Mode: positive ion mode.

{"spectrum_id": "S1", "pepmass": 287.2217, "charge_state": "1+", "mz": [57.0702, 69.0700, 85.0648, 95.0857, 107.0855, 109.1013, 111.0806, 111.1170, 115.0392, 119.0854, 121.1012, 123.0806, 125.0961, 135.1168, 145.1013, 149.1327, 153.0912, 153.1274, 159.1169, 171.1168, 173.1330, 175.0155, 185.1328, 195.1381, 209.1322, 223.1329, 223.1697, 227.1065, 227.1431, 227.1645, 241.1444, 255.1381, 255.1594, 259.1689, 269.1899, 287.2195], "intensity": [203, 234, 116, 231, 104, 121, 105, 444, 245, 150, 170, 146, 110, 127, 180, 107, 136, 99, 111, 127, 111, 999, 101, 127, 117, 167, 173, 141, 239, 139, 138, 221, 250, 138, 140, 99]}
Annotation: Ion C16H31O4+, likely [M+H]+ of C16H30O4; structure open. Estimated probability 0.76. It comes off at 20.8 min.
Assigned peaks: 57.0702: C4H9+ | 69.0700: C5H9+ | 85.0648: C5H9O+ | 95.0857: C7H11+ | 107.0855: C8H11+ | 109.1013: C8H13+ | 111.0806: C7H11O+ | 111.1170: C8H15+ | 115.0392: C5H7O3+ | 119.0854: C9H11+ | 121.1012: C9H13+ | 123.0806: C8H11O+ | 125.0961: C8H13O+ | 135.1168: C10H15+ | 145.1013: C11H13+ | 149.1327: C11H17+ | 153.0912: C9H13O2+ | 153.1274: C10H17O+ | 171.1168: C13H15+ | 173.1330: C13H17+ | 185.1328: C14H17+ | 223.1697: C14H23O2+ (C2H8O2 lost) | 227.1645: C13H23O3+ (C3H8O lost) | 287.2195: C16H31O4+ (precursor)

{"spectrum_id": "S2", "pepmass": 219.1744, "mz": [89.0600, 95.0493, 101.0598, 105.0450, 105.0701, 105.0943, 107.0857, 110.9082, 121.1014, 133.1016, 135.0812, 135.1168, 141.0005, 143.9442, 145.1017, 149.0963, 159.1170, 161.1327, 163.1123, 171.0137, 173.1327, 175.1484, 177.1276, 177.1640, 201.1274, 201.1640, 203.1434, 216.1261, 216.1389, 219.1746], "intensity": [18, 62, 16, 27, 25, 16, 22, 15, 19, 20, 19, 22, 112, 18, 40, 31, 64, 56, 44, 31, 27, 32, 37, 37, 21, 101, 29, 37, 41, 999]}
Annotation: Composition C15H23O+; not identified further. Estimated probability 1.00. It comes off at 22.1 min.
Assigned peaks: 95.0493: C6H7O+ | 105.0701: C8H9+ | 107.0857: C8H11+ | 121.1014: C9H13+ (C6H10O lost) | 133.1016: C10H13+ (C5H10O lost) | 135.0812: C9H11O+ (C6H12 lost) | 135.1168: C10H15+ (C5H8O lost) | 145.1017: C11H13+ (C4H10O lost) | 149.0963: C10H13O+ (C5H10 lost) | 159.1170: C12H15+ (C3H8O lost) | 161.1327: C12H17+ (C3H6O lost) | 163.1123: C11H15O+ (C4H8 lost) | 173.1327: C13H17+ (C2H6O lost) | 175.1484: C13H19+ (C2H4O lost) | 177.1276: C12H17O+ (C3H6 lost) | 177.1640: C13H21+ (C2H2O lost) | 201.1640: C15H21+ (H2O lost) | 203.1434: C14H19O+ (CH4 lost) | 219.1746: C15H23O+ (precursor)

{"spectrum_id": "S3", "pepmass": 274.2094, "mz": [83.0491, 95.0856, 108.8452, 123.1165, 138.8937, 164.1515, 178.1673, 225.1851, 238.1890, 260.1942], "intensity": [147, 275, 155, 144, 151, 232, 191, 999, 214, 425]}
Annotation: Ion C15H29O4+, likely [M+H]+ of C15H28O4; structure open. The selected precursor is its M+1 isotope peak. Estimated probability 0.82. It comes off at 23.1 min.

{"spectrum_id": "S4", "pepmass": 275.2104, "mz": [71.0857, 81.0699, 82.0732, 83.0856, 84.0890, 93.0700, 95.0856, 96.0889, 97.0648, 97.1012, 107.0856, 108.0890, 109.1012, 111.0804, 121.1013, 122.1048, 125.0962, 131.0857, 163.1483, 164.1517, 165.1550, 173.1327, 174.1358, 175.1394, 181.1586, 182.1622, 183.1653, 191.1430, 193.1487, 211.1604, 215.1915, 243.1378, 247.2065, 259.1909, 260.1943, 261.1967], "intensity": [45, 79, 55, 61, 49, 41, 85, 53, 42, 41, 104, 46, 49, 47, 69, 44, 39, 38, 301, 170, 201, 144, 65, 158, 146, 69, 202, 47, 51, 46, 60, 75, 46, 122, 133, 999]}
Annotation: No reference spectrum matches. No confident formula. By mass alone: 173.1327 C13H17+, 163.1483 C12H19+, 121.1013 C9H13+, 107.0856 C8H11+, 95.0856 C7H11+, 83.0856 C6H11+, 81.0699 C6H9+. It comes off at 22.6 min.

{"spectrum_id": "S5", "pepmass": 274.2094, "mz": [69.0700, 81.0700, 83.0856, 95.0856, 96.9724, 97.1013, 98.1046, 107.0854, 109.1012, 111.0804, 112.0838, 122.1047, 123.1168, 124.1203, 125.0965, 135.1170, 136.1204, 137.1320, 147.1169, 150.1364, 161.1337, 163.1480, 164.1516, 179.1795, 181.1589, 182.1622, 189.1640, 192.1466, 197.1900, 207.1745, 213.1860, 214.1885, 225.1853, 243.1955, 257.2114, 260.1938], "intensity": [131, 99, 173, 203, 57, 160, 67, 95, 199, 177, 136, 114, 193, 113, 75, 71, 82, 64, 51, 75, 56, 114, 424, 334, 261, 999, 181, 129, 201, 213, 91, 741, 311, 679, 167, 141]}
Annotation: Ion C15H29O4+, likely [M+H]+ of C15H28O4; structure open. Likely class: Fatty Acyls. The selected precursor is its M+1 isotope peak. Estimated probability 0.87. It comes off at 21.9 min.

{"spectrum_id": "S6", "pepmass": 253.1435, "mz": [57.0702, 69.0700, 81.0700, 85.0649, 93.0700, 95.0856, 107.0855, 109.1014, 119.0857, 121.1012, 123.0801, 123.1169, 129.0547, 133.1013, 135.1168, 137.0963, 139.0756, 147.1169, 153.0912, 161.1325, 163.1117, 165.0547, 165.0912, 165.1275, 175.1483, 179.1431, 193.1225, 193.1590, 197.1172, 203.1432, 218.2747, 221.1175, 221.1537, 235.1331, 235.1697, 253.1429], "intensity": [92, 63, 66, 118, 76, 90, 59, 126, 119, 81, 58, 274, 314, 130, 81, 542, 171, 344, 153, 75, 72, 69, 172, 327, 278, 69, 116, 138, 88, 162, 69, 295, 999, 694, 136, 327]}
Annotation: Composition C14H21O4+; not identified further. Estimated probability 1.00. It comes off at 21.2 min.
Assigned peaks: 57.0702: C4H9+ | 69.0700: C5H9+ | 81.0700: C6H9+ | 85.0649: C5H9O+ | 93.0700: C7H9+ | 95.0856: C7H11+ | 107.0855: C8H11+ | 109.1014: C8H13+ | 119.0857: C9H11+ | 121.1012: C9H13+ | 123.0801: C8H11O+ | 123.1169: C9H15+ | 129.0547: C6H9O3+ | 133.1013: C10H13+ | 135.1168: C10H15+ | 137.0963: C9H13O+ | 139.0756: C8H11O2+ | 147.1169: C11H15+ | 153.0912: C9H13O2+ | 161.1325: C12H17+ (C2H4O4 lost) | 163.1117: C11H15O+ (C3H6O3 lost) | 165.0547: C9H9O3+ (C5H12O lost) | 165.0912: C10H13O2+ (C4H8O2 lost) | 165.1275: C11H17O+ (C3H4O3 lost) | 175.1483: C13H19+ (CH2O4 lost) | 179.1431: C12H19O+ (C2H2O3 lost) | 193.1225: C12H17O2+ (C2H4O2 lost) | 197.1172: C11H17O3+ (C3H4O lost) | 221.1175: C13H17O3+ (CH4O lost) | 235.1331: C14H19O3+ (H2O lost) | 253.1429: C14H21O4+ (precursor)

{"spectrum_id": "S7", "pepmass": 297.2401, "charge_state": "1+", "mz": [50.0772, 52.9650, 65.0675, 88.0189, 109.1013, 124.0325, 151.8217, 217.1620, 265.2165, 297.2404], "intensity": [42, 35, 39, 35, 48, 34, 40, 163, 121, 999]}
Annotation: Composition C16H34NaO3+; not identified further. This ion alone may not settle the call. It comes off at 23.5 min.

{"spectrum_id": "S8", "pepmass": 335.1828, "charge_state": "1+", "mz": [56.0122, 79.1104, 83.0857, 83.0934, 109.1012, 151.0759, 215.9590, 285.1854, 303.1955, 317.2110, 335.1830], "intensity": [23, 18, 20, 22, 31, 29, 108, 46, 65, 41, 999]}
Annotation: Ion formula probably C17H28NaO5+. This ion alone may not settle the call. It comes off at 21.5 min.

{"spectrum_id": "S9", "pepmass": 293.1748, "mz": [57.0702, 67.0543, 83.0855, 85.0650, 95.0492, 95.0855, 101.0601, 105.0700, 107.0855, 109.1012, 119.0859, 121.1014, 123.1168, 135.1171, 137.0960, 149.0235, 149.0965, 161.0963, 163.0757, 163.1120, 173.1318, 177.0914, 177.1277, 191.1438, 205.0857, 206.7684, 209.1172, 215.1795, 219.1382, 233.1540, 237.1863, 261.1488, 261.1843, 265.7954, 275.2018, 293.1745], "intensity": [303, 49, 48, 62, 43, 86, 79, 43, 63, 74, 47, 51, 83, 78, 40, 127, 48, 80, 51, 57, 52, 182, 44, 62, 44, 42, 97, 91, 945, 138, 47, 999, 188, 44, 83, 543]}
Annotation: Ion C17H25O4+, likely [M+H]+ of C17H24O4; structure open. Estimated probability 0.73. It comes off at 21.9 min.
Assigned peaks: 57.0702: C4H9+ | 67.0543: C5H7+ | 83.0855: C6H11+ | 85.0650: C5H9O+ | 95.0492: C6H7O+ | 95.0855: C7H11+ | 101.0601: C5H9O2+ | 105.0700: C8H9+ | 107.0855: C8H11+ | 109.1012: C8H13+ | 119.0859: C9H11+ | 121.1014: C9H13+ | 123.1168: C9H15+ | 135.1171: C10H15+ | 137.0960: C9H13O+ | 149.0235: C8H5O3+ | 149.0965: C10H13O+ | 161.0963: C11H13O+ | 163.0757: C10H11O2+ | 163.1120: C11H15O+ | 173.1318: C13H17+ | 177.0914: C11H13O2+ | 177.1277: C12H17O+ | 191.1438: C13H19O+ | 205.0857: C12H13O3+ (C5H12O lost) | 209.1172: C12H17O3+ (C5H8O lost) | 215.1795: C16H23+ (CH2O4 lost) | 219.1382: C14H19O2+ (C3H6O2 lost) | 233.1540: C15H21O2+ (C2H4O2 lost) | 261.1488: C16H21O3+ (CH4O lost) | 293.1745: C17H25O4+ (precursor)

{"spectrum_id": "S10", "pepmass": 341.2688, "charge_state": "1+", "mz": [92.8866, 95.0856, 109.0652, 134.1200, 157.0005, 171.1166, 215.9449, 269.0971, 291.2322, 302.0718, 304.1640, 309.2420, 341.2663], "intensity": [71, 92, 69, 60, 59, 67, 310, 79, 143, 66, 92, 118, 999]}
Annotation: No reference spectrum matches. No confident formula. Precursor loses CH4O to 309.2420. By mass alone: 109.0652 C7H9O+, 95.0856 C7H11+. It comes off at 23.3 min.

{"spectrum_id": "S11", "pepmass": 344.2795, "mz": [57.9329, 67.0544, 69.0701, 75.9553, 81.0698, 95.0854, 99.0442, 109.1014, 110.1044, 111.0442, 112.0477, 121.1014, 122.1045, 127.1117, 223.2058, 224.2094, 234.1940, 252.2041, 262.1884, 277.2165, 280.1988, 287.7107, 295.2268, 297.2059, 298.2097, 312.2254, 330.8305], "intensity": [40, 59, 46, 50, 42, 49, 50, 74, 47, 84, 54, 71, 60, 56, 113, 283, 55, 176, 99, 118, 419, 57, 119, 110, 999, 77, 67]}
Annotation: Ion C19H38NO4+, likely [M+NH4]+ of C19H34O4; structure open. Much of the strong signal is not assigned to this ion. It comes off at 22.9 min.

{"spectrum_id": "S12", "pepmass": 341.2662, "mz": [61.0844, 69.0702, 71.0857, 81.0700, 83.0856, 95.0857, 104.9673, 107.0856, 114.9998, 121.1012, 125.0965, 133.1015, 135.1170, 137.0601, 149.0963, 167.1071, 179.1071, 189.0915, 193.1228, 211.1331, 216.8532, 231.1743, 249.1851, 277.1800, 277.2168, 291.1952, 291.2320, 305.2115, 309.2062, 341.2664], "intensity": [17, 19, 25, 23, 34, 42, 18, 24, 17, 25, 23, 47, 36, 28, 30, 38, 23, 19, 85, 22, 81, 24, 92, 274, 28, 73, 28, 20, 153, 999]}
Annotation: Composition C18H38NaO4+; not identified further. This ion alone may not settle the call. It comes off at 22.3 min.

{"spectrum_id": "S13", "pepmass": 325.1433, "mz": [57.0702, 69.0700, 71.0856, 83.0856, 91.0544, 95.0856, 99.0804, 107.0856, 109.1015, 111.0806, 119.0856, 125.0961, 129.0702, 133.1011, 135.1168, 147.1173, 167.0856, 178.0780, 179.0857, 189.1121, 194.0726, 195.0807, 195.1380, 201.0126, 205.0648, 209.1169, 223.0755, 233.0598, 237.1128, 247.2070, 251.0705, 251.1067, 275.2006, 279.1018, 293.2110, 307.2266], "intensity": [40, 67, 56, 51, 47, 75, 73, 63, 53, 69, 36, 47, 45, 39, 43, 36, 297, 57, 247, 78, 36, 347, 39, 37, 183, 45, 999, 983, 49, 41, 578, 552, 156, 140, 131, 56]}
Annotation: Ion C20H21O4+, likely [M+H]+ of C20H20O4; structure open. Estimated probability 0.86. It comes off at 21.2 min.
Assigned peaks: 57.0702: C4H9+ | 69.0700: C5H9+ | 71.0856: C5H11+ | 83.0856: C6H11+ | 91.0544: C7H7+ | 95.0856: C7H11+ | 99.0804: C6H11O+ | 107.0856: C8H11+ | 109.1015: C8H13+ | 111.0806: C7H11O+ | 125.0961: C8H13O+ | 129.0702: C10H9+ | 135.1168: C10H15+ | 167.0856: C13H11+ | 179.0857: C14H11+ | 195.0807: C14H11O+ | 205.0648: C15H9O+ | 209.1169: C12H17O3+ | 223.0755: C15H11O2+ | 237.1128: C13H17O4+ (C7H4 lost) | 251.0705: C16H11O3+ (C4H10O lost) | 251.1067: C17H15O2+ (C3H6O2 lost) | 279.1018: C18H15O3+ (C2H6O lost)

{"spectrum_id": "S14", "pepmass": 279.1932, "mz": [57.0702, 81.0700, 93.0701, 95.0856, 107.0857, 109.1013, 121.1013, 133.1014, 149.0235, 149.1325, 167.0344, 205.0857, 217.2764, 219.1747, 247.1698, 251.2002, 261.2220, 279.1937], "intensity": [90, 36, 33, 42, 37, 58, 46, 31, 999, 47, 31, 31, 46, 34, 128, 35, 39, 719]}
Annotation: Composition C15H28NaO3+; not identified further. This ion alone may not settle the call. It comes off at 21.7 min.

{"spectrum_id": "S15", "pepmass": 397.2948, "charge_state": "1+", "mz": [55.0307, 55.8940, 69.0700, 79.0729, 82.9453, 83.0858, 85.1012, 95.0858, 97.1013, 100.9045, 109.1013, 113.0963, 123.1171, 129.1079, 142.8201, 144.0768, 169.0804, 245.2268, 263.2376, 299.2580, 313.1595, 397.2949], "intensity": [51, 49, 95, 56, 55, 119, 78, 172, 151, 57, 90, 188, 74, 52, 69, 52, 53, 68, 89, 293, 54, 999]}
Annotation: Ion formula probably C23H41O5+. Estimated probability 0.55. It comes off at 23.4 min.
Assigned peaks: 69.0700: C5H9+ | 83.0858: C6H11+ | 85.1012: C6H13+ | 95.0858: C7H11+ | 97.1013: C7H13+ | 109.1013: C8H13+ | 113.0963: C7H13O+ | 123.1171: C9H15+ | 245.2268: C18H29+ | 263.2376: C18H31O+ | 299.2580: C18H35O3+ (C5H6O2 lost) | 397.2949: C23H41O5+ (precursor)

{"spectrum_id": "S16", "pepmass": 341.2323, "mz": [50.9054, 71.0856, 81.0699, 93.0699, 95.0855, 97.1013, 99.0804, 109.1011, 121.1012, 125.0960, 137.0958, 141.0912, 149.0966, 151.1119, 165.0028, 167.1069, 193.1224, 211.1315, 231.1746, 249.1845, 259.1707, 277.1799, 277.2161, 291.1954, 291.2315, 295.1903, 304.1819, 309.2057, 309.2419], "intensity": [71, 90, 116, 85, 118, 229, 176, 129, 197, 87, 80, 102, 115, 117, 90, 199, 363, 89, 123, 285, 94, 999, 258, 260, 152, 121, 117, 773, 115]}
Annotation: Ion C19H33O5+, likely [M+H]+ of C19H32O5; structure open. Estimated probability 0.86. It comes off at 22.3 min.
Assigned peaks: 71.0856: C5H11+ | 81.0699: C6H9+ | 93.0699: C7H9+ | 95.0855: C7H11+ | 97.1013: C7H13+ | 99.0804: C6H11O+ | 109.1011: C8H13+ | 121.1012: C9H13+ | 125.0960: C8H13O+ | 137.0958: C9H13O+ | 141.0912: C8H13O2+ | 149.0966: C10H13O+ | 151.1119: C10H15O+ | 167.1069: C10H15O2+ | 193.1224: C12H17O2+ | 231.1746: C16H23O+ | 249.1845: C16H25O2+ (C3H8O3 lost) | 277.1799: C17H25O3+ (C2H8O2 lost) | 277.2161: C18H29O2+ (CH2O2 + H2O lost) | 291.1954: C18H27O3+ (CH6O2 lost) | 295.1903: C17H27O4+ (C2H6O lost) | 309.2057: C18H29O4+ (CH4O lost)

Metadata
Listed for the study as a whole: Synechococcus, environmental samples
MS platform: Q Exactive HF
Study design: Interlaboratory comparison of LC-MS/MS analysis of marine dissolved organic matter (DOM) and an algae extract. Samples include an algae extract, a marine DOM sample, and mixtures of the two at different ratios, with QC mix and water blanks.
Preparation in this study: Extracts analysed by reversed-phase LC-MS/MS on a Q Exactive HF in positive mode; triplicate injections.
Method: positive mode LC-MS/MS, Q Exactive HF
Project: DOM Interlab-LCMS 2021 - Lab24
Keywords: InterLab Study, DOM
